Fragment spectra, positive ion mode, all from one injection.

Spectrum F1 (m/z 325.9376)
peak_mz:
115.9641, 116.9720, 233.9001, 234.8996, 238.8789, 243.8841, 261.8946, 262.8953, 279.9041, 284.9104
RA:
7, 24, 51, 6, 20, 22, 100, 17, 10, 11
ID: Reads as inorganic or metal-containing ion. RT = 366 s

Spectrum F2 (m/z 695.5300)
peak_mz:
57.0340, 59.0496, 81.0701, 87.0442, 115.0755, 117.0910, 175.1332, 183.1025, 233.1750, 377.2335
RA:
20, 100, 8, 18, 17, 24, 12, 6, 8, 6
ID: Fragments with one fitting formula: 87.0442 C4H7O2+, 81.0701 C6H9+, 59.0496 C3H7O+, 57.0340 C3H5O+. No formula scored well. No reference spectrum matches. RT = 366 s

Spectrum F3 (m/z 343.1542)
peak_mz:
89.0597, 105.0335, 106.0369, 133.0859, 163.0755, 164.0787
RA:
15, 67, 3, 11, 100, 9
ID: Tentatively Di(propylene glycol) dibenzoate, CC(COCC(C)OC(=O)c1ccccc1)OC(=O)c1ccccc1 (C20H22O5, [M+H]+). Likely class: Benzene and substituted derivatives. RT = 365 s.
Peaks:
  105.0335 C7H5O+
  163.0755 C10H11O2+ (C10H12O3 lost)
Possible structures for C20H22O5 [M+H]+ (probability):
  Di(propylene glycol) dibenzoate, CC(COCC(C)OC(=O)c1ccccc1)OC(=O)c1ccccc1 0.60
  2-(2-benzoyloxypropoxy)propyl benzoate, CC(COC(=O)c1ccccc1)OCC(C)OC(=O)c1ccccc1 0.11
  3-(3-benzoyloxypropoxy)propyl benzoate, O=C(OCCCOCCCOC(=O)c1ccccc1)c1ccccc1 0.10
  2-(1-benzoyloxypropan-2-yloxy)propyl benzoate, CC(COC(=O)c1ccccc1)OC(C)COC(=O)c1ccccc1 0.09
  something else 0.10

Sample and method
Organism: Homo sapiens
MS platform: Q Exactive
Material: arm skin swab
Time: day 1
Extract: ethanol-water (9:1)
Method: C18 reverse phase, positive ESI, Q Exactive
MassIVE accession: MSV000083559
